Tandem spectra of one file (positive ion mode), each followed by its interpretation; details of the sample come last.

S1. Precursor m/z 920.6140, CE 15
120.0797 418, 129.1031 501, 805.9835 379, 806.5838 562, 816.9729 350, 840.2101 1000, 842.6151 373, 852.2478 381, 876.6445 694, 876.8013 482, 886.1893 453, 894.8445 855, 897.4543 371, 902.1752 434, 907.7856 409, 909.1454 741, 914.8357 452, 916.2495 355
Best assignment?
Formula: undetermined. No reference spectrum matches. The spectrum may be mixed. Eluted at 8.9 min.

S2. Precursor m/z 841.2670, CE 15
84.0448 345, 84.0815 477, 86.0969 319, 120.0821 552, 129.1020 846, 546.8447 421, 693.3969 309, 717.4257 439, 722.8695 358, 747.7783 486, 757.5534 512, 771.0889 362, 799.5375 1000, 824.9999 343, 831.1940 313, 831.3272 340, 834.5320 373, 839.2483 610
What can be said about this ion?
Formula: undetermined. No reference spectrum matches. The spectrum may be mixed. Eluted at 9.0 min.

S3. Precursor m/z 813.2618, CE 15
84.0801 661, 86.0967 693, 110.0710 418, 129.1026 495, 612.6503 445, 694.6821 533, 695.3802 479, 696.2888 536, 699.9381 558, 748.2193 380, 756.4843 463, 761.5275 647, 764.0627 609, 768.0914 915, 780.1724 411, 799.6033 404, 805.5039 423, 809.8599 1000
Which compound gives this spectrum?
Formula: undetermined. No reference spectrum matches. The spectrum may be mixed. Eluted at 9.1 min.

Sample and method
MS platform: Waters SYNAPT G2-S
